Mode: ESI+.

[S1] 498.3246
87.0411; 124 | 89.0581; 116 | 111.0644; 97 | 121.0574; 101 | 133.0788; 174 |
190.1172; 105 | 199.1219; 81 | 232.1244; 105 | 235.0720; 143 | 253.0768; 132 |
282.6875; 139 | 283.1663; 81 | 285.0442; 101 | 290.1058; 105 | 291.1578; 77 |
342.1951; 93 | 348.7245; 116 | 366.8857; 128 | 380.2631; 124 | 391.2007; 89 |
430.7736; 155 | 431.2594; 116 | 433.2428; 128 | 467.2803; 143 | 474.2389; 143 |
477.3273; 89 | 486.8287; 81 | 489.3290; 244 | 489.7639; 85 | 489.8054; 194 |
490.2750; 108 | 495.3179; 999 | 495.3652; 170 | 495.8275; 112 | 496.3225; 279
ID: Precursor loses CH5N to 467.2803. Fragments with one fitting formula: 89.0581 C4H9O2+. Formula: undetermined. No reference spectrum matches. Retention time: 10.2 min.

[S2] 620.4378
87.0382; 10 | 89.0546; 40 | 121.0600; 34 | 133.0832; 66 | 135.0801; 12 C9H11O+ |
147.0777; 15 | 165.0893; 19 C10H13O2+ | 177.1110; 29 | 178.1129; 7 | 209.1171; 12 |
221.1462; 10 | 233.1920; 81 | 234.1967; 13 | 235.1973; 7 | 239.1549; 6 |
254.1391; 11 | 259.2098; 6 | 277.2177; 87 C18H29O2+ | 321.2411; 27 C20H33O3+ | 322.2357; 6 |
365.2708; 9 | 375.2088; 7 | 491.2837; 21 C24H43O10+ | 492.2809; 6 | 603.4103; 297 C32H59O10+ (NH3 lost) |
604.4119; 106 | 604.4682; 8 | 605.4150; 24 | 620.4389; 999 C32H62NO10+ (precursor)
ID: [M+NH4]+ of C32H58O10; best candidate, uncertain: Igepal CA, CC(C)(C)CC(C)(C)c1ccc(OCCOCCOCCOCCOCCOCCOCCOCCOCCO)cc1. Retention time: 10.2 min.
Possible structures for C32H58O10 [M+NH4]+ (probability): Igepal CA, CC(C)(C)CC(C)(C)c1ccc(OCCOCCOCCOCCOCCOCCOCCOCCOCCO)cc1 0.58; CCCCCCCCc1ccc(OCCOCCOCCOCCOCCOCCOCCOCCOCCO)cc1 0.13; none of these 0.29

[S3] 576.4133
89.0552; 80 | 119.0848; 9 | 121.0613; 30 | 133.0840; 83 | 147.0793; 34 C10H11O+ |
159.1166; 8 | 165.0919; 44 C10H13O2+ | 166.0977; 14 | 177.1098; 54 | 209.1150; 14 |
221.1386; 18 C10H21O5+ | 233.1910; 78 | 234.1895; 12 | 235.1341; 9 | 259.2059; 14 |
265.1684; 11 | 277.2199; 88 | 278.2196; 20 | 365.2712; 8 | 447.2672; 39 |
448.2654; 17 | 453.3164; 8 | 515.3612; 13 | 559.3855; 389 C30H55O9+ (NH3 lost) | 560.3913; 144 |
561.3871; 28 | 576.4143; 999 C30H58NO9+ (precursor)
ID: [M+NH4]+ of C30H54O9, probably Anapoe-X-114, CC(C)(C)CC(C)(C)c1ccc(OCCOCCOCCOCCOCCOCCOCCOCCO)cc1. Retention time: 10.3 min.
Possible structures for C30H54O9 [M+NH4]+ (probability): Anapoe-X-114, CC(C)(C)CC(C)(C)c1ccc(OCCOCCOCCOCCOCCOCCOCCOCCO)cc1 0.74; CCCCCCCCc1ccc(OCCOCCOCCOCCOCCOCCOCCOCCO)cc1 0.04; none of these 0.22

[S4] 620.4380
87.0397; 9 | 89.0536; 31 | 121.0617; 35 | 131.0689; 12 C6H11O3+ | 133.0838; 94 |
147.0818; 8 | 149.0935; 11 | 150.0649; 6 | 165.0896; 32 C10H13O2+ | 166.0908; 13 |
174.0570; 6 | 177.1109; 56 | 193.1180; 13 | 199.0923; 11 | 209.1199; 18 |
221.1392; 23 C10H21O5+ | 233.1905; 74 | 234.1921; 11 | 253.1442; 7 | 259.2043; 6 |
265.1653; 11 C12H25O6+ | 277.2194; 69 | 278.2177; 21 | 297.1679; 7 | 303.2350; 9 |
321.2426; 17 C20H33O3+ | 327.2083; 7 | 491.2845; 35 C24H43O10+ | 492.2960; 7 | 559.3792; 8 |
560.3965; 7 | 603.4103; 273 C32H59O10+ (NH3 lost) | 604.4147; 120 | 605.4210; 25 | 618.4107; 6 |
620.4392; 999 C32H62NO10+ (precursor)
ID: [M+NH4]+ of C32H58O10; best candidate, uncertain: Igepal CA, CC(C)(C)CC(C)(C)c1ccc(OCCOCCOCCOCCOCCOCCOCCOCCOCCO)cc1. Likely class: Benzene and substituted derivatives. Retention time: 10.2 min.
Possible structures for C32H58O10 [M+NH4]+ (probability): Igepal CA, CC(C)(C)CC(C)(C)c1ccc(OCCOCCOCCOCCOCCOCCOCCOCCOCCO)cc1 0.59; CCCCCCCCc1ccc(OCCOCCOCCOCCOCCOCCOCCOCCOCCO)cc1 0.13; none of these 0.28

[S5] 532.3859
89.0559; 209 | 121.0640; 103 | 133.0848; 184 | 147.0798; 64 C10H11O+ | 149.0943; 20 |
165.0882; 64 | 177.1116; 59 | 209.1226; 30 | 221.1395; 25 | 233.1905; 146 |
234.1942; 58 | 277.2157; 169 C18H29O2+ | 278.2224; 49 | 315.1842; 53 | 321.2438; 81 |
322.2548; 21 | 403.2322; 140 C20H35O8+ | 404.2371; 54 | 515.3588; 974 C28H51O8+ (NH3 lost) | 516.3640; 194 |
516.4200; 20 | 517.3660; 55 | 532.3865; 999 C28H54NO8+ (precursor)
ID: [M+NH4]+ of C28H50O8, probably CC(C)(C)CC(C)(C)c1ccc(OCCOCCOCCOCCOCCOCCOCCO)cc1. Likely class: Benzene and substituted derivatives. Retention time: 10.4 min.
Possible structures for C28H50O8 [M+NH4]+ (probability): CC(C)(C)CC(C)(C)c1ccc(OCCOCCOCCOCCOCCOCCOCCO)cc1 0.76; CCCCCC(C)(C)c1ccc(OCCOCCOCCOCCOCCOCCOCCO)cc1 0.04; none of these 0.20

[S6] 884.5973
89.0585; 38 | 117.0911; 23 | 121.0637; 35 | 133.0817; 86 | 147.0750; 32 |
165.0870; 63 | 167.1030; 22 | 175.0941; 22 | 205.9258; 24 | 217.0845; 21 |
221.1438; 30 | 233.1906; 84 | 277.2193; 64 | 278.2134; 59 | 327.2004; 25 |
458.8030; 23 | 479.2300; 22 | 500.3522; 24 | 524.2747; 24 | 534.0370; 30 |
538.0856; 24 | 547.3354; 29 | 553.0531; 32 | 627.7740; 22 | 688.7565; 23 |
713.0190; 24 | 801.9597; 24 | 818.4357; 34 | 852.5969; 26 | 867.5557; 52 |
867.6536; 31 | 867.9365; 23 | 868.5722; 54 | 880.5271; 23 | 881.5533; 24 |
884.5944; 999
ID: Fragments with one fitting formula: 147.0750 C5H11N2O3+, 89.0585 C4H9O2+. Commonly read as 89.0585 (polyethylene glycol unit), though other structures fit. Formula: undetermined. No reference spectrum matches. Retention time: 10.1 min.

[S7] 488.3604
87.0379; 29 | 89.0546; 105 | 114.1322; 22 | 121.0613; 75 | 133.0830; 108 |
147.0767; 69 | 155.0984; 21 | 165.0916; 77 C10H13O2+ | 171.0619; 25 | 177.1089; 54 |
209.1159; 39 | 221.1480; 30 | 233.1912; 109 | 234.1983; 50 | 253.1378; 24 |
271.1613; 26 | 277.2186; 108 | 315.1693; 21 | 322.2458; 26 | 359.2104; 337 |
360.2014; 42 C17H30NO7+ | 471.3339; 999 C26H47O7+ (NH3 lost) | 472.3395; 106 | 473.3403; 52 | 488.3613; 572 C26H50NO7+ (precursor)
ID: [M+NH4]+ of C26H46O7, probably CC(C)(C)CC(C)(C)c1ccc(OCCOCCOCCOCCOCCOCCO)cc1. A better scan would help confirm this. Retention time: 10.3 min.
Possible structures for C26H46O7 [M+NH4]+ (probability): CC(C)(C)CC(C)(C)c1ccc(OCCOCCOCCOCCOCCOCCO)cc1 0.73; none of these 0.27

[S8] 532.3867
87.0400; 16 | 89.0553; 96 | 90.0599; 16 | 119.0271; 15 | 121.0601; 58 |
122.0657; 32 | 130.0897; 15 | 133.0838; 166 | 147.0779; 57 | 165.0904; 81 C10H13O2+ |
166.0927; 18 | 177.0946; 20 | 177.1116; 54 | 209.1208; 47 | 211.1307; 16 |
233.1898; 198 | 234.1950; 36 | 253.1521; 39 | 259.1987; 19 | 271.1550; 20 |
277.2162; 142 C18H29O2+ | 278.2233; 31 | 303.1412; 31 C14H23O7+ | 321.2454; 69 | 365.2709; 26 |
403.2345; 152 C20H35O8+ | 404.2381; 32 | 427.3061; 22 | 515.3585; 717 C28H51O8+ (NH3 lost) | 516.3641; 177 |
517.3729; 48 | 532.3876; 999 C28H54NO8+ (precursor)
ID: [M+NH4]+ of C28H50O8, probably CC(C)(C)CC(C)(C)c1ccc(OCCOCCOCCOCCOCCOCCOCCO)cc1. Retention time: 10.3 min.
Possible structures for C28H50O8 [M+NH4]+ (probability): CC(C)(C)CC(C)(C)c1ccc(OCCOCCOCCOCCOCCOCCOCCO)cc1 0.75; CCCCCC(C)(C)c1ccc(OCCOCCOCCOCCOCCOCCOCCO)cc1 0.04; none of these 0.21

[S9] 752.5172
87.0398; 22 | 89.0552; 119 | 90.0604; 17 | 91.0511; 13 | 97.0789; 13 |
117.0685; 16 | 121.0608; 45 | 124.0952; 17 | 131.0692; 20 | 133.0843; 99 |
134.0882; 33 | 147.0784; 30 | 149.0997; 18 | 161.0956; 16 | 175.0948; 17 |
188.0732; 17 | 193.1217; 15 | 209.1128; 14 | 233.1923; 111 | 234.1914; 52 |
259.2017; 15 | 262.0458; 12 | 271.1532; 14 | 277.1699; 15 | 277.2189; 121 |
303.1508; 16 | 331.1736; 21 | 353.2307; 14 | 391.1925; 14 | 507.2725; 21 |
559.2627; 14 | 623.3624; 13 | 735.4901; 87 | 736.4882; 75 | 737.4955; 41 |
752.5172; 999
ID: Ion formula C38H74NO13+; adduct and structure open. A better scan would help confirm this. Retention time: 10.3 min.

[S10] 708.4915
87.0386; 21 | 89.0561; 133 | 91.0519; 9 | 113.1359; 16 | 121.0629; 48 |
133.0841; 81 | 147.0759; 24 | 149.0965; 10 C10H13O+ | 149.1283; 11 | 150.0669; 19 |
163.1151; 21 | 165.0877; 53 | 167.1014; 11 | 177.1102; 51 | 199.0950; 26 C10H15O4+ |
209.1163; 20 C12H17O3+ | 221.1428; 13 | 233.1910; 134 | 234.1894; 27 | 259.1336; 10 C16H19O3+ |
259.2111; 13 | 263.1364; 10 | 265.1636; 13 C12H25O6+ | 277.2169; 129 C18H29O2+ | 278.2190; 26 |
283.1663; 10 C19H23O2+ | 309.1895; 13 C14H29O7+ | 343.2064; 10 C25H27O+ | 479.2479; 15 C22H39O11+ | 579.3439; 23 |
603.4071; 10 C32H59O10+ | 691.4648; 160 C36H67O12+ (NH3 lost) | 692.4667; 78 | 693.4612; 16 | 705.4332; 10 |
708.4916; 999 C36H70NO12+ (precursor)
ID: [M+NH4]+ of C36H66O12; best candidate, uncertain: Octoxynol-11, CC(C)(C)CC(C)(C)c1ccc(OCCOCCOCCOCCOCCOCCOCCOCCOCCOCCOCCO)cc1. Retention time: 10.3 min.
Possible structures for C36H66O12 [M+NH4]+ (probability): Octoxynol-11, CC(C)(C)CC(C)(C)c1ccc(OCCOCCOCCOCCOCCOCCOCCOCCOCCOCCOCCO)cc1 0.51; CCCCCCCCc1ccc(OCCOCCOCCOCCOCCOCCOCCOCCOCCOCCOCCO)cc1 0.11; none of these 0.38

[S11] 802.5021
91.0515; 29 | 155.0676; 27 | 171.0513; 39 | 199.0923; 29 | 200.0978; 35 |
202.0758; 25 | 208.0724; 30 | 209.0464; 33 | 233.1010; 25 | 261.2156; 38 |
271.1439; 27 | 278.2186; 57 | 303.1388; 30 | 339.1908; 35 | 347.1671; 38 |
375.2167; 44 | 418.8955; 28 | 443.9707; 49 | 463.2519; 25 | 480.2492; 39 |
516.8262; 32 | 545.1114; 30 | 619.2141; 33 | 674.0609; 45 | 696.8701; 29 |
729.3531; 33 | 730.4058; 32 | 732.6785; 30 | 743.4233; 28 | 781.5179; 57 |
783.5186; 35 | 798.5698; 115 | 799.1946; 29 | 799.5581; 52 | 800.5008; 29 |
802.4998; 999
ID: Precursor loses C3H9N to 743.4233. Formula: undetermined. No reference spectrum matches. Retention time: 10.2 min.

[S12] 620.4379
89.0553; 27 | 119.0456; 9 | 121.0622; 29 | 131.0665; 20 | 133.0835; 91 |
135.0815; 10 | 147.0783; 20 C10H11O+ | 150.0634; 7 | 161.0965; 6 | 165.0885; 16 |
177.1121; 27 | 178.1191; 11 | 209.1206; 7 | 210.1326; 7 | 221.1425; 9 |
233.1896; 57 | 234.1902; 12 | 235.1299; 6 | 239.1454; 6 | 265.1655; 9 |
277.2172; 53 C18H29O2+ | 278.2239; 12 | 303.2285; 8 | 309.1940; 6 | 315.1797; 6 |
321.2425; 30 C20H33O3+ | 365.2629; 6 | 409.3018; 7 | 491.2857; 23 C24H43O10+ | 492.3006; 10 |
559.3891; 9 | 603.4111; 242 C32H59O10+ (NH3 lost) | 604.4134; 84 | 605.4158; 20 | 618.3965; 6 |
620.4385; 999 C32H62NO10+ (precursor)
ID: [M+NH4]+ of C32H58O10; best candidate, uncertain: Igepal CA, CC(C)(C)CC(C)(C)c1ccc(OCCOCCOCCOCCOCCOCCOCCOCCOCCO)cc1. Retention time: 10.2 min.
Possible structures for C32H58O10 [M+NH4]+ (probability): Igepal CA, CC(C)(C)CC(C)(C)c1ccc(OCCOCCOCCOCCOCCOCCOCCOCCOCCO)cc1 0.58; CCCCCCCCc1ccc(OCCOCCOCCOCCOCCOCCOCCOCCOCCO)cc1 0.13; none of these 0.29

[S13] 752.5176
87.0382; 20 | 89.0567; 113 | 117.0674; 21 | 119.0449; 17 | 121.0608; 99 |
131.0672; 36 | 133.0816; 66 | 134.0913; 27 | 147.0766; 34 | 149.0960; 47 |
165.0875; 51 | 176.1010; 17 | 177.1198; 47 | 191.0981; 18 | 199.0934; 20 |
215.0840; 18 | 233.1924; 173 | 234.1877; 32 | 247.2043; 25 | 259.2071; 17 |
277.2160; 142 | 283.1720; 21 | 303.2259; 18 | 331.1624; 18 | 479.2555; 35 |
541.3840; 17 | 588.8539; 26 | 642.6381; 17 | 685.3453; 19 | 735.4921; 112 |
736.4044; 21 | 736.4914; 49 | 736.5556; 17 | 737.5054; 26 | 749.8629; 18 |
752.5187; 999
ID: Ion formula C38H74NO13+; adduct and structure open. A better scan would help confirm this. Retention time: 10.3 min.

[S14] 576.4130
89.0562; 77 | 121.0617; 24 | 131.0663; 9 | 133.0855; 81 | 134.0875; 10 |
135.0780; 10 | 147.0721; 8 | 149.0924; 16 | 165.0880; 40 | 175.0951; 8 |
177.1112; 39 | 191.1017; 8 | 209.1175; 15 C12H17O3+ | 221.1327; 12 | 233.1897; 68 |
234.1924; 15 | 253.1458; 11 | 265.1610; 9 | 277.2177; 77 C18H29O2+ | 278.2227; 16 |
303.2357; 8 | 321.2427; 22 | 322.2444; 8 | 359.2039; 9 | 365.2691; 9 |
403.2359; 11 | 447.2634; 41 | 448.2600; 12 | 509.2771; 8 | 515.3708; 9 |
559.3867; 371 C30H55O9+ (NH3 lost) | 560.3885; 95 | 561.3968; 28 | 574.8538; 8 | 576.4114; 999 C30H58NO9+ (precursor)
ID: [M+NH4]+ of C30H54O9, probably Anapoe-X-114, CC(C)(C)CC(C)(C)c1ccc(OCCOCCOCCOCCOCCOCCOCCOCCO)cc1. Likely class: Benzene and substituted derivatives. Retention time: 10.3 min.
Possible structures for C30H54O9 [M+NH4]+ (probability): Anapoe-X-114, CC(C)(C)CC(C)(C)c1ccc(OCCOCCOCCOCCOCCOCCOCCOCCO)cc1 0.74; CCCCCCCCc1ccc(OCCOCCOCCOCCOCCOCCOCCOCCO)cc1 0.04; none of these 0.22

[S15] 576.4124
89.0552; 78 | 119.0803; 10 | 121.0625; 44 | 133.0835; 96 | 165.0893; 22 C10H13O2+ |
166.0923; 11 | 177.1122; 44 | 209.1149; 13 | 221.1382; 13 | 233.1907; 83 |
234.1933; 26 | 239.1472; 11 | 277.2164; 113 C18H29O2+ | 278.2279; 17 | 297.1726; 10 |
321.2453; 25 | 359.2051; 9 | 447.2601; 68 C22H39O9+ | 448.2679; 15 | 471.3268; 13 |
559.3858; 451 C30H55O9+ (NH3 lost) | 560.3322; 10 | 560.3915; 139 | 561.3934; 21 | 576.4109; 999 C30H58NO9+ (precursor)
ID: [M+NH4]+ of C30H54O9, probably Anapoe-X-114, CC(C)(C)CC(C)(C)c1ccc(OCCOCCOCCOCCOCCOCCOCCOCCO)cc1. Likely class: Benzene and substituted derivatives. Retention time: 10.4 min.
Possible structures for C30H54O9 [M+NH4]+ (probability): Anapoe-X-114, CC(C)(C)CC(C)(C)c1ccc(OCCOCCOCCOCCOCCOCCOCCOCCO)cc1 0.74; CCCCCCCCc1ccc(OCCOCCOCCOCCOCCOCCOCCOCCO)cc1 0.04; none of these 0.22

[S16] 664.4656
89.0559; 52 | 121.0618; 41 | 131.0664; 16 | 133.0829; 80 | 134.0849; 11 |
149.0946; 16 C10H13O+ | 155.0700; 9 | 159.1138; 7 | 177.1119; 30 | 209.1176; 12 C12H17O3+ |
232.0948; 8 | 233.1907; 61 | 233.2183; 8 | 234.1950; 9 | 255.1641; 9 |
259.2065; 6 | 265.1632; 13 C12H25O6+ | 266.1721; 7 | 277.2164; 88 C18H29O2+ | 278.2249; 13 |
297.1707; 19 | 321.2430; 31 C20H33O3+ | 322.2484; 13 | 331.1754; 7 | 365.2679; 16 C22H37O4+ |
471.3387; 7 | 535.3203; 24 | 536.3145; 15 | 602.9955; 8 | 603.4072; 8 |
629.4274; 8 | 647.4392; 237 C34H63O11+ (NH3 lost) | 648.4443; 93 | 649.4439; 21 | 650.4614; 9 |
664.4655; 999 C34H66NO11+ (precursor)
ID: [M+NH4]+ of C34H62O11; best candidate, uncertain: Oxtoxynol-10, CC(C)(C)CC(C)(C)c1ccc(OCCOCCOCCOCCOCCOCCOCCOCCOCCOCCO)cc1. Likely class: Benzene and substituted derivatives. Retention time: 10.3 min.
Possible structures for C34H62O11 [M+NH4]+ (probability): Oxtoxynol-10, CC(C)(C)CC(C)(C)c1ccc(OCCOCCOCCOCCOCCOCCOCCOCCOCCOCCO)cc1 0.58; CCCCCCCCc1ccc(OCCOCCOCCOCCOCCOCCOCCOCCOCCOCCO)cc1 0.10; CCCCCC(C)(C)c1ccc(OCCOCCOCCOCCOCCOCCOCCOCCOCCOCCO)cc1 0.04; none of these 0.28

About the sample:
Organism: Citrus sinensis
Acquired on: maXis 4G
Sample: material: leaf; extract: ethanol (100%)
Data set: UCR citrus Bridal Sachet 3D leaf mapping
